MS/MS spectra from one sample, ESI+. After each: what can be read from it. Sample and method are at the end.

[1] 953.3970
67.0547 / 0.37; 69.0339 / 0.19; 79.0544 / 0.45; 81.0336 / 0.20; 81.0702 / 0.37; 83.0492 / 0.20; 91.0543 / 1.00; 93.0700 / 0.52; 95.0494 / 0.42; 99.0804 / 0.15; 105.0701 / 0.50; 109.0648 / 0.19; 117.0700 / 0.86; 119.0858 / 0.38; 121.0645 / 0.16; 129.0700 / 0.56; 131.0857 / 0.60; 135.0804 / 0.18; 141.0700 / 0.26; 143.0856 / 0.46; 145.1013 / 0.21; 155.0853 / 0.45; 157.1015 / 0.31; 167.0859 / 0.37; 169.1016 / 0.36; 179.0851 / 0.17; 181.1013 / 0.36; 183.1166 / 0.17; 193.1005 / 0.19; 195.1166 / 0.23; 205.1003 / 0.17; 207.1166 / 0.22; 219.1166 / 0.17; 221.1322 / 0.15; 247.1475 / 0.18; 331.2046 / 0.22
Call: Low-mass fragments fit 169.1016 C13H13+, 157.1015 C12H13+, 155.0853 C12H11+, 145.1013 C11H13+, 143.0856 C11H11+, 141.0700 C11H9+, 131.0857 C10H11+, 129.0700 C10H9+, 119.0858 C9H11+, 117.0700 C9H9+, 105.0701 C8H9+, 95.0494 C6H7O+, 93.0700 C7H9+, 91.0543 C7H7+, 81.0702 C6H9+, 79.0544 C6H7+, 69.0339 C4H5O+, 67.0547 C5H7+. Commonly read as 91.0543 (benzyl or tropylium), though other structures fit. tR 226 s.

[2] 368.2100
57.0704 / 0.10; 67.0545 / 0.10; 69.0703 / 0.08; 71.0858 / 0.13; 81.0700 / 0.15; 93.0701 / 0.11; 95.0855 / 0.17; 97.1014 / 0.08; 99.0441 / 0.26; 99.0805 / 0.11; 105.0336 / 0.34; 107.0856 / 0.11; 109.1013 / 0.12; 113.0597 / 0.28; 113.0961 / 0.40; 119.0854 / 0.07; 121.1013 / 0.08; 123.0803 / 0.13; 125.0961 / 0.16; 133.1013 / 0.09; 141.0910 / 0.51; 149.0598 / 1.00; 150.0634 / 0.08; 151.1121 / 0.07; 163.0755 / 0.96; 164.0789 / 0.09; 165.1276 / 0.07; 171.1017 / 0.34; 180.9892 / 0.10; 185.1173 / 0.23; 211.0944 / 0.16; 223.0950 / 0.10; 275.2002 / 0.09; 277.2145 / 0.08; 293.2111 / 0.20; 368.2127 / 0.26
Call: Low-mass fragments fit 151.1121 C10H15O+, 133.1013 C10H13+, 121.1013 C9H13+, 119.0854 C9H11+, 109.1013 C8H13+, 107.0856 C8H11+, 97.1014 C7H13+, 95.0855 C7H11+, 93.0701 C7H9+, 81.0700 C6H9+, 71.0858 C5H11+, 69.0703 C5H9+, 67.0545 C5H7+, 57.0704 C4H9+. Tentative formulas, best first: C16H34NO6S+ (92% of fragment height). tR 226 s.

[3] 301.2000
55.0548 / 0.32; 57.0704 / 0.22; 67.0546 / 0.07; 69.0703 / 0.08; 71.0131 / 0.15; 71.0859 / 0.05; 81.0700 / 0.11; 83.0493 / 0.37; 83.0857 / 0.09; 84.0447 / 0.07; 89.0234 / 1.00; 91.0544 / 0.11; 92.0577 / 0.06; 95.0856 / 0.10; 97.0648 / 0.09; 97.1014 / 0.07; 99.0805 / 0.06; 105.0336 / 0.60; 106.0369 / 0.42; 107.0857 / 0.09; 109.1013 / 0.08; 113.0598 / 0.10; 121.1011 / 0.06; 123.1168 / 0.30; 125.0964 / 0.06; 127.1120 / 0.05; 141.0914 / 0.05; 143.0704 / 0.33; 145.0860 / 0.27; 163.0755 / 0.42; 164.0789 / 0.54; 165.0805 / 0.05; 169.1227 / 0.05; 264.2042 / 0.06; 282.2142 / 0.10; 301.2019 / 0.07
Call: Tentative composition C16H29O5+. Another ion of the same compound would help confirm this. Estimated probability 0.84. tR 226 s.
Fragment ions: m/z 301.2019 C16H29O5+ precursor; m/z 169.1227 C10H17O2+; m/z 163.0755 C10H11O2+; m/z 145.0860 C7H13O3+; m/z 143.0704 C7H11O3+; m/z 141.0914 C8H13O2+; m/z 127.1120 C8H15O+; m/z 125.0964 C8H13O+; m/z 123.1168 C9H15+; m/z 121.1011 C9H13+; m/z 113.0598 C6H9O2+; m/z 109.1013 C8H13+; m/z 107.0857 C8H11+; m/z 105.0336 C7H5O+; m/z 99.0805 C6H11O+; m/z 97.1014 C7H13+; m/z 97.0648 C6H9O+; m/z 95.0856 C7H11+; m/z 91.0544 C7H7+; m/z 89.0234 C3H5O3+; m/z 83.0857 C6H11+; m/z 83.0493 C5H7O+; m/z 81.0700 C6H9+; m/z 71.0859 C5H11+; m/z 71.0131 C3H3O2+; m/z 69.0703 C5H9+; m/z 67.0546 C5H7+; m/z 57.0704 C4H9+; m/z 55.0548 C4H7+

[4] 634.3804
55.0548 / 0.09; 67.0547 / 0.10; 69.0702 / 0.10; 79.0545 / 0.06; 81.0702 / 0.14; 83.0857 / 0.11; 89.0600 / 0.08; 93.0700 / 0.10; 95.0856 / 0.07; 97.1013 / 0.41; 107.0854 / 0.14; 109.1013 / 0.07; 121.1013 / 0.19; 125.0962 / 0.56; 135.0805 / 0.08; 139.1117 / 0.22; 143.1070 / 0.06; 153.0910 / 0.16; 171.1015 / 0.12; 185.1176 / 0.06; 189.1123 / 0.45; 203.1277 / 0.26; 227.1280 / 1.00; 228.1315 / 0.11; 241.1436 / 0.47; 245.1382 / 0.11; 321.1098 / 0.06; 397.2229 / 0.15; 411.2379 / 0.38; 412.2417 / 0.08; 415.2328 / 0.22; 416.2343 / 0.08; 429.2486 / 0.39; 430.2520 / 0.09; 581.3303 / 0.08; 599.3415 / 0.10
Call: Tentative composition C31H56NO12+. tR 227 s.
Fragment ions: m/z 599.3415 C31H51O11+ loss of H2O + NH3; m/z 581.3303 C31H49O10+ loss of 2 H2O + NH3; m/z 429.2486 C22H37O8+; m/z 415.2328 C21H35O8+; m/z 411.2379 C22H35O7+; m/z 397.2229 C21H33O7+; m/z 245.1382 C12H21O5+; m/z 241.1436 C13H21O4+; m/z 227.1280 C12H19O4+; m/z 203.1277 C10H19O4+; m/z 189.1123 C9H17O4+; m/z 185.1176 C10H17O3+; m/z 171.1015 C9H15O3+; m/z 153.0910 C9H13O2+; m/z 143.1070 C8H15O2+; m/z 139.1117 C9H15O+; m/z 135.0805 C9H11O+; m/z 125.0962 C8H13O+; m/z 121.1013 C9H13+; m/z 109.1013 C8H13+; m/z 107.0854 C8H11+; m/z 97.1013 C7H13+; m/z 95.0856 C7H11+; m/z 93.0700 C7H9+; m/z 89.0600 C4H9O2+; m/z 83.0857 C6H11+; m/z 81.0702 C6H9+; m/z 79.0545 C6H7+; m/z 69.0702 C5H9+; m/z 67.0547 C5H7+; m/z 55.0548 C4H7+

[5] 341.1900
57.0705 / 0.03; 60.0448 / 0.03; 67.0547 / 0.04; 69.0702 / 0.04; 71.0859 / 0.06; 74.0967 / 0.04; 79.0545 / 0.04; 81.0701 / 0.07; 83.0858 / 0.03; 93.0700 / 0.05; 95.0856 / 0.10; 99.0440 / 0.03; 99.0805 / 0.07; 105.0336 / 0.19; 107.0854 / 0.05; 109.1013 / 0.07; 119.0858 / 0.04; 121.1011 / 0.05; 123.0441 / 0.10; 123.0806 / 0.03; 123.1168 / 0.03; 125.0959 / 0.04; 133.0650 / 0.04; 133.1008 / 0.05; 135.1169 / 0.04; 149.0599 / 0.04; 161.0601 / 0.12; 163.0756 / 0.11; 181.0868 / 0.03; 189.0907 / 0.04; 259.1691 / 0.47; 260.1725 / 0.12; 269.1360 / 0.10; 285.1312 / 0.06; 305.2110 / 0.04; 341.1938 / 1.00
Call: Low-mass fragments fit 135.1169 C10H15+, 133.1008 C10H13+, 123.1168 C9H15+, 121.1011 C9H13+, 119.0858 C9H11+, 109.1013 C8H13+, 107.0854 C8H11+, 95.0856 C7H11+, 93.0700 C7H9+, 83.0858 C6H11+, 81.0701 C6H9+, 79.0545 C6H7+, 74.0967 C4H12N+, 71.0859 C5H11+, 69.0702 C5H9+, 67.0547 C5H7+, 60.0448 C2H6NO+, 57.0705 C4H9+. tR 227 s.

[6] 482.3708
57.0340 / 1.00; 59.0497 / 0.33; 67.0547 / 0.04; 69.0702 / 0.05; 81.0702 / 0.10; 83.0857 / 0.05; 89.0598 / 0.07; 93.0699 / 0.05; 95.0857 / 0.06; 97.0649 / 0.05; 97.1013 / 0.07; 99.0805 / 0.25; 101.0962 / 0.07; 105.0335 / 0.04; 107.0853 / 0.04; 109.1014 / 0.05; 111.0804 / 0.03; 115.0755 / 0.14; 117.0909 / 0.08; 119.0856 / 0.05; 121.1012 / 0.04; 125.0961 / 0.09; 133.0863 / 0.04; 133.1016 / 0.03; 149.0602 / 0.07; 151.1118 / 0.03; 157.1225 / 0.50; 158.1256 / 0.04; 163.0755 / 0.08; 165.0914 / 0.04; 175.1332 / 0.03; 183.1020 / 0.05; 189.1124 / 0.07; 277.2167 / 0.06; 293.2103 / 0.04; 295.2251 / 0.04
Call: Likely formula C24H48O8 ([M+NH4]+, ion C24H52NO8+). Estimated probability 0.85. tR 227 s.
Fragment ions: m/z 189.1124 C9H17O4+; m/z 183.1020 C10H15O3+; m/z 165.0914 C10H13O2+; m/z 163.0755 C10H11O2+; m/z 157.1225 C9H17O2+; m/z 149.0602 C9H9O2+; m/z 125.0961 C8H13O+; m/z 119.0856 C9H11+; m/z 117.0909 C6H13O2+; m/z 115.0755 C6H11O2+; m/z 109.1014 C8H13+; m/z 107.0853 C8H11+; m/z 101.0962 C6H13O+; m/z 99.0805 C6H11O+; m/z 97.1013 C7H13+; m/z 97.0649 C6H9O+; m/z 95.0857 C7H11+; m/z 93.0699 C7H9+; m/z 89.0598 C4H9O2+; m/z 83.0857 C6H11+; m/z 81.0702 C6H9+; m/z 69.0702 C5H9+; m/z 59.0497 C3H7O+; m/z 57.0340 C3H5O+
Chance of each structure for C24H48O8 [M+NH4]+: C=CCOCC(C)OCC(C)OCC(C)OCC(C)OCC(C)OCC(C)OCC(C)O (in silico) 10%; 1,5,9,13,17,21,25,29-octaoxacyclodotriacontane, C1COCCCOCCCOCCCOCCCOCCCOCCCOCCCOC1 8%; not listed 82%

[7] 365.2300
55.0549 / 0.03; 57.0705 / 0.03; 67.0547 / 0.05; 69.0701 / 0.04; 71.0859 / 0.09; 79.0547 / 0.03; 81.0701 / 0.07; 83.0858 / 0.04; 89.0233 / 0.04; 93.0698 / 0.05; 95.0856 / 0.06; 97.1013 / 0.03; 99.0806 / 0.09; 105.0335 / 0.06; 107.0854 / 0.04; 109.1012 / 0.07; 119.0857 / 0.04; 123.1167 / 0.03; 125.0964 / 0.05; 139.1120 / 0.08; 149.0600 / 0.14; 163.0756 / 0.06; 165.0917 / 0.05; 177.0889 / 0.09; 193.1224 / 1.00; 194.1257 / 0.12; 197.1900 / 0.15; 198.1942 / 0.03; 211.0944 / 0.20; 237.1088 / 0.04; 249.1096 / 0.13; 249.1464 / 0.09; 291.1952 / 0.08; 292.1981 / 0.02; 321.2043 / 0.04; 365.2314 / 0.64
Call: Tentative composition C19H34NaO5+. Another ion of the same compound would help confirm this. Estimated probability 0.84. tR 227 s.
Fragment ions: m/z 365.2314 C19H34NaO5+ precursor; m/z 321.2043 C17H30NaO4+ loss of C2H4O; m/z 291.1952 C18H27O3+ loss of CH7NaO2; m/z 249.1464 C13H22NaO3+; m/z 249.1096 C12H18NaO4+; m/z 237.1088 C11H18NaO4+; m/z 211.0944 C9H16NaO4+; m/z 197.1900 C13H25O+; m/z 193.1224 C12H17O2+; m/z 177.0889 C9H14NaO2+; m/z 165.0917 C10H13O2+; m/z 163.0756 C10H11O2+; m/z 149.0600 C9H9O2+; m/z 139.1120 C9H15O+; m/z 125.0964 C8H13O+; m/z 109.1012 C8H13+; m/z 107.0854 C8H11+; m/z 105.0335 C7H5O+; m/z 99.0806 C6H11O+; m/z 95.0856 C7H11+; m/z 93.0698 C7H9+; m/z 81.0701 C6H9+; m/z 71.0859 C5H11+; m/z 69.0701 C5H9+; m/z 67.0547 C5H7+

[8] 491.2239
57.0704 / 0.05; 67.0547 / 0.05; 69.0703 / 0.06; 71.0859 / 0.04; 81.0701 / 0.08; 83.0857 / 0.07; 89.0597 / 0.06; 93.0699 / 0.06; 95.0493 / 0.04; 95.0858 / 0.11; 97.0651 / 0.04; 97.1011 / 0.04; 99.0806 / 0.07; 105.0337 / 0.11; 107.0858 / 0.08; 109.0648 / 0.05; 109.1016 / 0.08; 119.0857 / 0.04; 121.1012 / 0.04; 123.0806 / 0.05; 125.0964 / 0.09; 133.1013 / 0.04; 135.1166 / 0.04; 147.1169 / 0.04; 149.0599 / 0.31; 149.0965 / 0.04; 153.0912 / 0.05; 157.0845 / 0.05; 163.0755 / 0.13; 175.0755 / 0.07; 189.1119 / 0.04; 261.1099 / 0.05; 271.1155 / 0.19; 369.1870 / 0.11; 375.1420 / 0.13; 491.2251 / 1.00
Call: Likely formula C24H36O9 ([M+Na]+, ion C24H36NaO9+). Class: Benzene and substituted derivatives. Estimated probability 0.90. tR 228 s.
Fragment ions: m/z 491.2251 C24H36NaO9+ precursor; m/z 375.1420 C18H24NaO7+; m/z 369.1870 C17H30NaO7+; m/z 271.1155 C11H20NaO6+; m/z 261.1099 C13H18NaO4+; m/z 189.1119 C9H17O4+; m/z 175.0755 C11H11O2+; m/z 163.0755 C10H11O2+; m/z 157.0845 C6H14NaO3+; m/z 153.0912 C9H13O2+; m/z 149.0965 C10H13O+; m/z 149.0599 C9H9O2+; m/z 147.1169 C11H15+; m/z 135.1166 C10H15+; m/z 133.1013 C10H13+; m/z 125.0964 C8H13O+; m/z 123.0806 C8H11O+; m/z 121.1012 C9H13+; m/z 119.0857 C9H11+; m/z 109.1016 C8H13+; m/z 109.0648 C7H9O+; m/z 107.0858 C8H11+; m/z 105.0337 C7H5O+; m/z 99.0806 C6H11O+; m/z 97.1011 C7H13+; m/z 97.0651 C6H9O+; m/z 95.0858 C7H11+; m/z 95.0493 C6H7O+; m/z 93.0699 C7H9+; m/z 89.0597 C4H9O2+; m/z 83.0857 C6H11+; m/z 81.0701 C6H9+; m/z 71.0859 C5H11+; m/z 69.0703 C5H9+; m/z 67.0547 C5H7+; m/z 57.0704 C4H9+

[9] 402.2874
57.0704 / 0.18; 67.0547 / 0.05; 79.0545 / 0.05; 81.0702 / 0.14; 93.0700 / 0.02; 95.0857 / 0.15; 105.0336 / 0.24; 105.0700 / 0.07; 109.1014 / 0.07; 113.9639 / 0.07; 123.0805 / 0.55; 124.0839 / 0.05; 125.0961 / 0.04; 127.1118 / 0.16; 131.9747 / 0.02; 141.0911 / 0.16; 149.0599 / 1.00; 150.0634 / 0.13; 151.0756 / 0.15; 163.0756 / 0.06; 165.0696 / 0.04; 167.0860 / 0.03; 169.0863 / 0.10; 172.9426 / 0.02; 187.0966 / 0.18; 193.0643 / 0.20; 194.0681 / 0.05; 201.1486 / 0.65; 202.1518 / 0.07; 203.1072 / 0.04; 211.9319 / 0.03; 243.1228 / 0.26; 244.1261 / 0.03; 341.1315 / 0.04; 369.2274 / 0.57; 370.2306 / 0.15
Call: Tentative composition C21H40NO6+. A better scan would help confirm this. Estimated probability 0.58. tR 229 s.
Fragment ions: m/z 243.1228 C12H19O5+; m/z 203.1072 C13H15O2+; m/z 201.1486 C11H21O3+; m/z 187.0966 C9H15O4+; m/z 169.0863 C9H13O3+; m/z 163.0756 C10H11O2+; m/z 151.0756 C9H11O2+; m/z 149.0599 C9H9O2+; m/z 141.0911 C8H13O2+; m/z 127.1118 C8H15O+; m/z 123.0805 C8H11O+; m/z 109.1014 C8H13+; m/z 105.0700 C8H9+; m/z 105.0336 C7H5O+; m/z 95.0857 C7H11+; m/z 81.0702 C6H9+; m/z 79.0545 C6H7+; m/z 67.0547 C5H7+; m/z 57.0704 C4H9+
Chance of each structure for C21H36O6 [M+NH4]+: CCC1OC(=O)C(C)C(=O)C(C)C(O)C(C)CC(C)C(=O)C(C)C(O)C1C 8%; CCCC1OC(=O)C(C)C(O)C(C)C(=O)C(C)CCC(=O)C(C)C(O)C1C 5%; not listed 87%

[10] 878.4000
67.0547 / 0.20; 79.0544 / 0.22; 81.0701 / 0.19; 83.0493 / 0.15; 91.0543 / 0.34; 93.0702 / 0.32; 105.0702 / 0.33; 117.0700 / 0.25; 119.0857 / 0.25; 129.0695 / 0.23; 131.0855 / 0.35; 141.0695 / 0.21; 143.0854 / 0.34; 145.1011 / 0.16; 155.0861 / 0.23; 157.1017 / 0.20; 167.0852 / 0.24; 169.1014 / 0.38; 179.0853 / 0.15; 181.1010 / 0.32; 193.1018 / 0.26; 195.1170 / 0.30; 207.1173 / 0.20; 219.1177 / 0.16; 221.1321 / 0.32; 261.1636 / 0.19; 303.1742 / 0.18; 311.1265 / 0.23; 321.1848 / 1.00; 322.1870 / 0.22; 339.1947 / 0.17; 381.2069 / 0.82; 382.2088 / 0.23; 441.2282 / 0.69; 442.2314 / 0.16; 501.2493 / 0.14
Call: Low-mass fragments fit 169.1014 C13H13+, 157.1017 C12H13+, 155.0861 C12H11+, 145.1011 C11H13+, 143.0854 C11H11+, 141.0695 C11H9+, 131.0855 C10H11+, 129.0695 C10H9+, 119.0857 C9H11+, 117.0700 C9H9+, 105.0702 C8H9+, 93.0702 C7H9+, 91.0543 C7H7+, 83.0493 C5H7O+, 81.0701 C6H9+, 79.0544 C6H7+, 67.0547 C5H7+. Commonly read as 91.0543 (benzyl or tropylium), though other structures fit. tR 229 s.

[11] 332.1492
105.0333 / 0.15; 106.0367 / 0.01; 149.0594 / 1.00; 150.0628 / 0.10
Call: Tentatively Diethylene glycol dibenzoate, O=C(OCCOCCOC(=O)c1ccccc1)c1ccccc1 (C18H18O5, [M+NH4]+). Class: Benzene and substituted derivatives. Estimated probability 0.70. tR 229 s.
Fragment ions: m/z 149.0594 C9H9O2+; m/z 105.0333 C7H5O+
Chance of each structure for C18H18O5 [M+NH4]+: Diethylene glycol dibenzoate, O=C(OCCOCCOC(=O)c1ccccc1)c1ccccc1 70%; not listed 30%

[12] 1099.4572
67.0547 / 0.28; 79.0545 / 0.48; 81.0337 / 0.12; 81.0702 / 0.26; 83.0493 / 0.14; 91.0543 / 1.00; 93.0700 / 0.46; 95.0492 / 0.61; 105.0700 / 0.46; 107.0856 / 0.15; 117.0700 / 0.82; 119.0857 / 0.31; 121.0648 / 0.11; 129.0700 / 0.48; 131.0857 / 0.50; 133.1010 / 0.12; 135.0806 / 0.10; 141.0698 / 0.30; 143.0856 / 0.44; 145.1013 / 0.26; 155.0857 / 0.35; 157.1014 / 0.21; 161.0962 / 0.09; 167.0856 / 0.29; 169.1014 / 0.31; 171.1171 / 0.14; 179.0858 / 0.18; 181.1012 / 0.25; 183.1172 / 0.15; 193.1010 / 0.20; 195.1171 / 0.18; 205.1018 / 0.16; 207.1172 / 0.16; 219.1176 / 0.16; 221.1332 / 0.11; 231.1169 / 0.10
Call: Low-mass fragments fit 171.1171 C13H15+, 169.1014 C13H13+, 157.1014 C12H13+, 155.0857 C12H11+, 145.1013 C11H13+, 143.0856 C11H11+, 141.0698 C11H9+, 133.1010 C10H13+, 131.0857 C10H11+, 129.0700 C10H9+, 119.0857 C9H11+, 117.0700 C9H9+, 107.0856 C8H11+, 105.0700 C8H9+, 93.0700 C7H9+, 91.0543 C7H7+, 83.0493 C5H7O+, 81.0702 C6H9+, 81.0337 C5H5O+, 79.0545 C6H7+, 67.0547 C5H7+. Commonly read as 91.0543 (benzyl or tropylium), though other structures fit. tR 230 s.

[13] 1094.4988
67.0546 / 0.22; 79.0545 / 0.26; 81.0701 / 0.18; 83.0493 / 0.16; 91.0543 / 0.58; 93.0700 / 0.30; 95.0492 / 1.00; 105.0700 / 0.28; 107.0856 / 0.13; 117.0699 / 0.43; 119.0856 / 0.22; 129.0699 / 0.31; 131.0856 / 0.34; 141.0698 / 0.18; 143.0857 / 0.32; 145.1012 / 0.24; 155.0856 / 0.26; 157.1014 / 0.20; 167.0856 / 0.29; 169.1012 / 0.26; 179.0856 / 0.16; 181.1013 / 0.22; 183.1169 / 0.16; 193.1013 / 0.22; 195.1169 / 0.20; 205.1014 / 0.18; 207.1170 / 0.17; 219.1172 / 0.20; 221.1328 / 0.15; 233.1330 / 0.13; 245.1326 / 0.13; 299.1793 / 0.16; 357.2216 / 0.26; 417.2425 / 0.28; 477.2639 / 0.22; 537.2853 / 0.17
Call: Low-mass fragments fit 169.1012 C13H13+, 157.1014 C12H13+, 155.0856 C12H11+, 145.1012 C11H13+, 143.0857 C11H11+, 141.0698 C11H9+, 131.0856 C10H11+, 129.0699 C10H9+, 119.0856 C9H11+, 117.0699 C9H9+, 107.0856 C8H11+, 105.0700 C8H9+, 93.0700 C7H9+, 91.0543 C7H7+, 83.0493 C5H7O+, 81.0701 C6H9+, 79.0545 C6H7+, 67.0546 C5H7+. Commonly read as 91.0543 (benzyl or tropylium), though other structures fit. tR 230 s.

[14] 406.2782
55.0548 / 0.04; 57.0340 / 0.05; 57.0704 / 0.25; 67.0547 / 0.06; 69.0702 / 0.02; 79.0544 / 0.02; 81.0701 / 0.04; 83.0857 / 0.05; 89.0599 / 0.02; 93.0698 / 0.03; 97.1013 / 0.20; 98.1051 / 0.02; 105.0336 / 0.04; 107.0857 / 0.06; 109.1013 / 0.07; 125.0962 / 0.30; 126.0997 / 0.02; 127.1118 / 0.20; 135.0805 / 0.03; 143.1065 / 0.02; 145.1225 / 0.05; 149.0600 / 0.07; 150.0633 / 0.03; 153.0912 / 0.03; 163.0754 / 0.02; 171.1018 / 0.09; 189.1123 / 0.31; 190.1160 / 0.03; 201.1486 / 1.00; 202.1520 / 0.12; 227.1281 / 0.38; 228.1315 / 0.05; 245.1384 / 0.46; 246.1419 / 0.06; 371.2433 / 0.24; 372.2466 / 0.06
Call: Tentative composition C20H40NO7+. tR 230 s.
Fragment ions: m/z 371.2433 C20H35O6+ loss of H2O + NH3; m/z 245.1384 C12H21O5+; m/z 201.1486 C11H21O3+; m/z 189.1123 C9H17O4+; m/z 171.1018 C9H15O3+; m/z 149.0600 C9H9O2+; m/z 145.1225 C8H17O2+; m/z 127.1118 C8H15O+; m/z 125.0962 C8H13O+; m/z 109.1013 C8H13+; m/z 107.0857 C8H11+; m/z 97.1013 C7H13+; m/z 83.0857 C6H11+; m/z 67.0547 C5H7+; m/z 57.0704 C4H9+; m/z 57.0340 C3H5O+

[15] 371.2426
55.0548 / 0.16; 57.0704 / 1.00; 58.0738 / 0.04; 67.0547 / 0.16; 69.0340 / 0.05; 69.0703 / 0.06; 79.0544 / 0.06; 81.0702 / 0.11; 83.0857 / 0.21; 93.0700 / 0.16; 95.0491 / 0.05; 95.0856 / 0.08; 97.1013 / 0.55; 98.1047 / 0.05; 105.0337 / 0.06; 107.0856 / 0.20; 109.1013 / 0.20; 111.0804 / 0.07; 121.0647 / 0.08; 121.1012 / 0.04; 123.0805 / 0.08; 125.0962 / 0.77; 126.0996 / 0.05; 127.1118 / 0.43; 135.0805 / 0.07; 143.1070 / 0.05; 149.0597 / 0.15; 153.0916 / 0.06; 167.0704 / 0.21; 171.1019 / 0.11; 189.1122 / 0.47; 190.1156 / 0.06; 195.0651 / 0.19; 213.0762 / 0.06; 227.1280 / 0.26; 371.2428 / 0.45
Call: Tentative composition C20H35O6+. Estimated probability 0.88. tR 231 s.
Fragment ions: m/z 371.2428 C20H35O6+ precursor; m/z 227.1280 C12H19O4+; m/z 213.0762 C10H13O5+; m/z 195.0651 C10H11O4+; m/z 189.1122 C9H17O4+; m/z 171.1019 C9H15O3+; m/z 167.0704 C9H11O3+; m/z 153.0916 C9H13O2+; m/z 149.0597 C9H9O2+; m/z 143.1070 C8H15O2+; m/z 135.0805 C9H11O+; m/z 127.1118 C8H15O+; m/z 125.0962 C8H13O+; m/z 123.0805 C8H11O+; m/z 121.1012 C9H13+; m/z 121.0647 C8H9O+; m/z 111.0804 C7H11O+; m/z 109.1013 C8H13+; m/z 107.0856 C8H11+; m/z 105.0337 C7H5O+; m/z 97.1013 C7H13+; m/z 95.0856 C7H11+; m/z 95.0491 C6H7O+; m/z 93.0700 C7H9+; m/z 83.0857 C6H11+; m/z 81.0702 C6H9+; m/z 79.0544 C6H7+; m/z 69.0703 C5H9+; m/z 69.0340 C4H5O+; m/z 67.0547 C5H7+; m/z 57.0704 C4H9+; m/z 55.0548 C4H7+

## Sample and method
Organism: Homo sapiens
MS platform: Q Exactive
Study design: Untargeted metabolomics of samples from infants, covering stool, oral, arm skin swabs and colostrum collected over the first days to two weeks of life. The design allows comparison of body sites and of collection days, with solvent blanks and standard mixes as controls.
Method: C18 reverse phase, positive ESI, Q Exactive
Extract: ethanol-water (9:1)
Material: arm skin swab
Time: day 1
